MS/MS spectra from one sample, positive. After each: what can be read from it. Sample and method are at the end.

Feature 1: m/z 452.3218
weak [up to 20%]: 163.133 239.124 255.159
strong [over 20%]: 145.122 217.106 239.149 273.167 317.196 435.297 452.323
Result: Best ion formula, uncertain: C22H46NO8+. Much of the strong signal is not assigned to this ion. tR 1.0 min.

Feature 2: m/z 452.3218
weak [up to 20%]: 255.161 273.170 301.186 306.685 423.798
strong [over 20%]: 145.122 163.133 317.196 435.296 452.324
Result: Best ion formula, uncertain: C22H46NO8+. tR 0.6 min.

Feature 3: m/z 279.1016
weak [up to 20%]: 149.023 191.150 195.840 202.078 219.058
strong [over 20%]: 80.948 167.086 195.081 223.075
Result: Best ion formula, uncertain: C18H15O3+. Estimated probability 0.57. tR 1.0 min.
Peaks: m/z 149.023 C8H5O3+ | m/z 167.086 C13H11+ | m/z 195.081 C14H11O+ (loss of C4H4O2) | m/z 223.075 C15H11O2+ (loss of C3H4O)

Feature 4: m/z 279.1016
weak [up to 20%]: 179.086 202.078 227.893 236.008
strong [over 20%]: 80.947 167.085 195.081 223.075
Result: Best ion formula, uncertain: C18H15O3+. Estimated probability 0.57. tR 1.1 min.
Peaks: m/z 167.085 C13H11+ | m/z 179.086 C14H11+ | m/z 195.081 C14H11O+ (loss of C4H4O2) | m/z 223.075 C15H11O2+ (loss of C3H4O)

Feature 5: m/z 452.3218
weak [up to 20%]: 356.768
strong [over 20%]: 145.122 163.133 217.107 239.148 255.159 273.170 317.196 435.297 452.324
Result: Best ion formula, uncertain: C22H46NO8+. tR 1.4 min.

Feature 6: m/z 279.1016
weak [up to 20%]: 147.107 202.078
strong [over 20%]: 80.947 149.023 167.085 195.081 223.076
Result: Best ion formula, uncertain: C18H15O3+. Estimated probability 0.57. tR 1.1 min.
Peaks: m/z 149.023 C8H5O3+ | m/z 167.085 C13H11+ | m/z 195.081 C14H11O+ (loss of C4H4O2) | m/z 223.076 C15H11O2+ (loss of C3H4O)

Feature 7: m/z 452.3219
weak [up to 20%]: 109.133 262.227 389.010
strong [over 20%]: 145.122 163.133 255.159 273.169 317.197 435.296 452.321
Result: Best ion formula, uncertain: C22H46NO8+. Much of the strong signal is not assigned to this ion. tR 0.5 min.

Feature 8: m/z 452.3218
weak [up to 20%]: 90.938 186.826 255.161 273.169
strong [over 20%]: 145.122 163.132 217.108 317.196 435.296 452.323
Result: Best ion formula, uncertain: C22H46NO8+. tR 0.3 min.

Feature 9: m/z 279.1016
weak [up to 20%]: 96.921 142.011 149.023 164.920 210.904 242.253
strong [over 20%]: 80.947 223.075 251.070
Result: Best ion formula, uncertain: C18H15O3+. Estimated probability 0.67. tR 0.5 min.
Peaks: m/z 149.023 C8H5O3+ | m/z 223.075 C15H11O2+ (loss of C3H4O) | m/z 251.070 C16H11O3+ (loss of C2H4)

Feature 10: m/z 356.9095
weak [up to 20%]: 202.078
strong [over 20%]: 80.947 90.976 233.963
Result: Reads as inorganic or metal-containing ion. Estimated probability 0.65. tR 0.9 min.

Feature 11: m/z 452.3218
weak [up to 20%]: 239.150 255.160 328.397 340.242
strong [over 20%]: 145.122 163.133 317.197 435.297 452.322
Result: Best ion formula, uncertain: C22H46NO8+. tR 0.6 min.

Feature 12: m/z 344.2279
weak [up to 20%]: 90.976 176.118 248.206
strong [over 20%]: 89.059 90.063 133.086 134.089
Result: Likely heptaethylene glycol, OCCOCCOCCOCCOCCOCCOCCO (C14H30O8, [M+NH4]+). Estimated probability 0.79. tR 1.4 min.
Peaks: m/z 89.059 C4H9O2+ | m/z 133.086 C6H13O3+ | m/z 176.118 C12H16O+•
Structure candidates for C14H30O8 [M+NH4]+, most likely first: heptaethylene glycol, OCCOCCOCCOCCOCCOCCOCCO (0.79) | none of these (0.21)

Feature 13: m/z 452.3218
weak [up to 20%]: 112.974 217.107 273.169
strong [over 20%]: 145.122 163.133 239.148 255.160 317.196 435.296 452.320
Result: Best ion formula, uncertain: C22H46NO8+. tR 1.3 min.

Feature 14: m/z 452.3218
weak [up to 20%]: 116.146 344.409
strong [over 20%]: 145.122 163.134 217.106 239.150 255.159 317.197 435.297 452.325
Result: By mass alone: 145.122 C8H17O2+. tR 0.8 min.

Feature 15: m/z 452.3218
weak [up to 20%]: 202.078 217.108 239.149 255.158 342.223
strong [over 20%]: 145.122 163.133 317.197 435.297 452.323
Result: Best ion formula, uncertain: C22H46NO8+. tR 1.2 min.

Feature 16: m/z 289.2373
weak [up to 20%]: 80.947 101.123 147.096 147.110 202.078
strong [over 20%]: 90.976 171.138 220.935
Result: C16H33O4+; most likely C16H32O4 as [M+H]+. No structure assigned. Much of the strong signal is not assigned to this ion. tR 0.4 min.

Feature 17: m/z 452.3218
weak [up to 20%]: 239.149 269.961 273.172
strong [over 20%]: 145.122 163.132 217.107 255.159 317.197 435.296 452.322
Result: Best ion formula, uncertain: C22H46NO8+. tR 0.7 min.

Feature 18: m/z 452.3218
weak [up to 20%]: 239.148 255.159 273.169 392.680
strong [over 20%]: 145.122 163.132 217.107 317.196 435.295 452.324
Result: Best ion formula, uncertain: C22H46NO8+. tR 1.0 min.

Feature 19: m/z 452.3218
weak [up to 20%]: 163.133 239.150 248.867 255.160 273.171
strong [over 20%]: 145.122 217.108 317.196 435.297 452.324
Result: By mass alone: 163.133 C8H19O3+, 145.122 C8H17O2+. tR 0.8 min.

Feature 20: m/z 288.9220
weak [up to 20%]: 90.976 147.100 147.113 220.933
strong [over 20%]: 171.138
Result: Unassigned. tR 1.3 min.

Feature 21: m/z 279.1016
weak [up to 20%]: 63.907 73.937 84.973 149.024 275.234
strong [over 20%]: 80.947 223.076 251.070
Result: Best ion formula, uncertain: C18H15O3+. Estimated probability 0.67. tR 0.9 min.
Peaks: m/z 223.076 C15H11O2+ (loss of C3H4O) | m/z 251.070 C16H11O3+ (loss of C2H4)

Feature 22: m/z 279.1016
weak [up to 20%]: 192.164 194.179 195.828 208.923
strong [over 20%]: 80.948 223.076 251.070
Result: Best ion formula, uncertain: C18H15O3+. Estimated probability 0.67. tR 1.3 min.
Peaks: m/z 223.076 C15H11O2+ (loss of C3H4O) | m/z 251.070 C16H11O3+ (loss of C2H4)

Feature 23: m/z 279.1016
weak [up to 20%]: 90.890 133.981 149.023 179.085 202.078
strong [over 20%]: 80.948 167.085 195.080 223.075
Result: Best ion formula, uncertain: C18H15O3+. Estimated probability 0.57. tR 1.2 min.
Peaks: m/z 149.023 C8H5O3+ | m/z 167.085 C13H11+ | m/z 179.085 C14H11+ | m/z 195.080 C14H11O+ (loss of C4H4O2) | m/z 223.075 C15H11O2+ (loss of C3H4O)

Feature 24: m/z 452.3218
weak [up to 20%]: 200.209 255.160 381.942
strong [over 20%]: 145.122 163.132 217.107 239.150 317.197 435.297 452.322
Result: Best ion formula, uncertain: C22H46NO8+. tR 1.1 min.

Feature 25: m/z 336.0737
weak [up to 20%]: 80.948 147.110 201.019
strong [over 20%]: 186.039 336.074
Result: Tentatively 5'-Deoxy-5'-(methylsulfinyl)adenosine, C[S+]([O-])CC1OC(n2cnc3c(N)ncnc32)C(O)C1O (C11H15N5O4S, [M+Na]+). This ion alone may not settle the call. Estimated probability 0.67. tR 1.4 min.
Peaks: m/z 186.039 C6H5N5NaO+ | m/z 201.019 C6H10NaO4S+ | m/z 336.074 C11H15N5NaO4S+ (precursor)

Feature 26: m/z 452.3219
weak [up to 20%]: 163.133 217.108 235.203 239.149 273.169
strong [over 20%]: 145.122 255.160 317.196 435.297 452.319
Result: By mass alone: 163.133 C8H19O3+, 145.122 C8H17O2+. tR 1.4 min.

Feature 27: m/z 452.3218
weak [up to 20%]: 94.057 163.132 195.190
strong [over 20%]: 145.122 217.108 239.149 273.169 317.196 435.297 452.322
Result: Best ion formula, uncertain: C22H46NO8+. tR 1.3 min.

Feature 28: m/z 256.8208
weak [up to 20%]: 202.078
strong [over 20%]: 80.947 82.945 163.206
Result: Reads as inorganic or metal-containing ion. Estimated probability 0.65. tR 0.5 min.

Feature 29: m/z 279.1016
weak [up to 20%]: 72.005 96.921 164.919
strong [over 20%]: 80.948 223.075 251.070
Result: Best ion formula, uncertain: C18H15O3+. Estimated probability 0.67. tR 0.6 min.
Peaks: m/z 223.075 C15H11O2+ (loss of C3H4O) | m/z 251.070 C16H11O3+ (loss of C2H4)

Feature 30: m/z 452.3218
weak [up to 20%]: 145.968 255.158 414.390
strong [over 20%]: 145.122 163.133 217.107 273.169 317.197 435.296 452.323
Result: Best ion formula, uncertain: C22H46NO8+. tR 0.4 min.

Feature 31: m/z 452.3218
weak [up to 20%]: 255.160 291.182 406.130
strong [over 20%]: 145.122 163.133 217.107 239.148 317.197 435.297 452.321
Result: Best ion formula, uncertain: C22H46NO8+. tR 1.1 min.

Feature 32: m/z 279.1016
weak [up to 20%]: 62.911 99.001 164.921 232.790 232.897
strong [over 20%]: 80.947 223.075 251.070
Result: Best ion formula, uncertain: C18H15O3+. The call may need more than this one scan. Estimated probability 0.84. tR 0.8 min.
Peaks: m/z 223.075 C15H11O2+ (loss of C3H4O) | m/z 251.070 C16H11O3+ (loss of C2H4)
Structure candidates for C18H14O3 [M+H]+, most likely first: 2-ethoxy-3-phenylnaphthalene-1,4-dione, CCOC1=C(c2ccccc2)C(=O)c2ccccc2C1=O (0.18) | none of these (0.82)

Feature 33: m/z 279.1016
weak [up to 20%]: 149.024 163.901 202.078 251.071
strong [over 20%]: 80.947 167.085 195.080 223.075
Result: Best ion formula, uncertain: C18H15O3+. Estimated probability 0.57. tR 1.2 min.
Peaks: m/z 149.024 C8H5O3+ | m/z 167.085 C13H11+ | m/z 195.080 C14H11O+ (loss of C4H4O2) | m/z 223.075 C15H11O2+ (loss of C3H4O) | m/z 251.071 C16H11O3+ (loss of C2H4)

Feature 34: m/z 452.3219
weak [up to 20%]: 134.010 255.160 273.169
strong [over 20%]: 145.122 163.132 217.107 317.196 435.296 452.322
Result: Best ion formula, uncertain: C22H46NO8+. tR 0.5 min.

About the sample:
MS platform: Orbitrap ID-X
Run type: pooled QC
Method: reverse phase, positive mode, MS/MS without DDA, Orbitrap ID-X
Dataset: Komagataella phaffii lipids RP IDX
Tags: yeast, RP, lipids
Repository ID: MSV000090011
